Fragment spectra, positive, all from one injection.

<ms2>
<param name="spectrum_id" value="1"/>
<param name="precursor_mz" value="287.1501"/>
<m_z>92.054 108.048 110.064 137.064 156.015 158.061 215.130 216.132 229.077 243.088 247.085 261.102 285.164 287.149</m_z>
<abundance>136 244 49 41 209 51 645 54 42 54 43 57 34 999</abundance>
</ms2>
Ion C12H24NaO6+, likely [M+Na]+ of C12H24O6; structure open. Class: Carboxylic acids and derivatives. A better scan would help confirm this. (p = 0.83). tR 3.6 min.
Structure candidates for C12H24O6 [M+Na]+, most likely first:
  3-[2-[2-(2-propoxyethoxy)ethoxy]ethoxy]propanoic acid, CCCOCCOCCOCCOCCC(=O)O (0.39)
  not listed (0.61)
Fragment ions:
  215.130: C11H19O4+ (CH5NaO2 lost)
  287.149: precursor

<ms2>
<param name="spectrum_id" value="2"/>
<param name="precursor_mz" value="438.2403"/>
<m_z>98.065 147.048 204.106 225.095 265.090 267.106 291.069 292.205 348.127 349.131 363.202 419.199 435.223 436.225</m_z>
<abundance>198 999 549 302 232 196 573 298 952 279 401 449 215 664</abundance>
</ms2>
Best ion formula, uncertain: C25H32N3O4+. Much of the strong signal is not assigned to this ion. tR 3.6 min.

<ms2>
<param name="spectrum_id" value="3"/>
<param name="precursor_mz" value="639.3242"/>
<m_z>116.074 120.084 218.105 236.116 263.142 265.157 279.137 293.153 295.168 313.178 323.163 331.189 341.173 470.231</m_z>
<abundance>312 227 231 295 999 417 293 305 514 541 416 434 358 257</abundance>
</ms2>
Best ion formula, uncertain: C30H47N4O11+. (p = 0.64). tR 3.6 min.
Structure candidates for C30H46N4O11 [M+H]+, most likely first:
  CC(C)CC(NC(=O)C(NCC(=O)C(O)C(O)C(O)CO)C(C)O)C(=O)NC(Cc1ccccc1)C(=O)N1CCCC1C(=O)O (in silico) (0.14)
  not listed (0.86)
Fragment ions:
  218.105: C9H16NO5+
  265.157: C14H21N2O3+
  295.168: C15H23N2O4+
  313.178: C15H25N2O5+
  323.163: C16H23N2O5+
  331.189: C15H27N2O6+
  341.173: C16H25N2O6+

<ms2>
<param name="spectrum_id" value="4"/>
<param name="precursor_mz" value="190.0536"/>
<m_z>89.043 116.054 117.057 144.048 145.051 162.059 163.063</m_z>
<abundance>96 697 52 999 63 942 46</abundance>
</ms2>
Likely metal adduct ion. (p = 0.68). tR 3.6 min.

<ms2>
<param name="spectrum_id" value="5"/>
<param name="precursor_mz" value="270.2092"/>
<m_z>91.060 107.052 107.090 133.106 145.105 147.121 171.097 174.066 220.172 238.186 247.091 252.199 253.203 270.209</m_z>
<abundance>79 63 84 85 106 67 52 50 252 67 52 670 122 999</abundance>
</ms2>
Best ion formula, uncertain: C15H28NO3+. (p = 0.54). tR 3.5 min.
Fragment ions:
  220.172: C14H22NO+ (CH6O2 lost)
  252.199: C15H26NO2+ (H2O lost)
  270.209: precursor

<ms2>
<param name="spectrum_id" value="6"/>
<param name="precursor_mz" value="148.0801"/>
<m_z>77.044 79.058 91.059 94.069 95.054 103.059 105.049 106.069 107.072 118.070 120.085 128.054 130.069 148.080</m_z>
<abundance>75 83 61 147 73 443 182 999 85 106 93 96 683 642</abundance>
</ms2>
Ion C6H14NOS+, likely [M+H]+ of C6H13NOS; structure open. A better scan would help confirm this. (p = 0.76). tR 3.6 min.
Fragment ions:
  77.044: C3H9S+ (C3H5NO lost)
  91.059: C4H11S+ (C2H3NO lost)
  103.059: C5H11S+ (CH3NO lost)
  106.069: C4H12NS+ (C2H2O lost)
  118.070: C5H12NS+ (CH2O lost)
  120.085: C5H14NS+ (CO lost)
  130.069: C6H12NS+ (H2O lost)
  148.080: precursor

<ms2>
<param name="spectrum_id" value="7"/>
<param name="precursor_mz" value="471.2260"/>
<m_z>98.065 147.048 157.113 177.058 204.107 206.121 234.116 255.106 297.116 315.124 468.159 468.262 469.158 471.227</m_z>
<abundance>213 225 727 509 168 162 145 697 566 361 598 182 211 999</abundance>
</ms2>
Best ion formula, uncertain: C24H31N4O6+. A better scan would help confirm this. tR 3.7 min.

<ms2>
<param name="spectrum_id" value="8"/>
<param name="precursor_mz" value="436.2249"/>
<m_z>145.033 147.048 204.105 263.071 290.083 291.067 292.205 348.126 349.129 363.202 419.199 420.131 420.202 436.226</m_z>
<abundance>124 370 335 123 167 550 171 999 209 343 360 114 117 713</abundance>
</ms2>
Ion C25H30N3O4+, likely [M+H]+ of C25H29N3O4; structure open. (p = 0.84). tR 3.7 min.
Structure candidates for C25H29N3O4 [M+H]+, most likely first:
  Cadabicine, O=C1C=Cc2ccc(O)c(c2)Oc2ccc(cc2)C=CC(=O)NCCCNCCCCN1 (0.18)
  O=C1C=Cc2ccc(cc2)Oc2cc(ccc2O)C=CC(=O)NCCCNCCCCN1 (in silico) (0.08)
  not listed (0.74)
Fragment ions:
  263.071: C17H11O3+
  290.083: C18H12NO3+
  291.067: C18H11O4+
  348.126: C21H18NO4+ (C4H12N2 lost)
  419.199: C25H27N2O4+ (NH3 lost)
  436.226: precursor

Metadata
Species: Mus musculus
Mass spectrometer: impact
Preparation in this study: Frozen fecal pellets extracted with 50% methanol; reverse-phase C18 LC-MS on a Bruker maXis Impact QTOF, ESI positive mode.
Infection phase: post
Latitude and longitude as deposited: 32.84 N, 117.26 W
Material: feces
Time: day 24 post-infection
Treatment: Trypanosoma cruzi infection (CL+Luc)
Extract: 50% methanol
Method: LC-MS C18 positive ESI, maXis Impact
Health: Chagas disease (infected)
Tags: Chagas, fecal, Trypanosoma cruzi
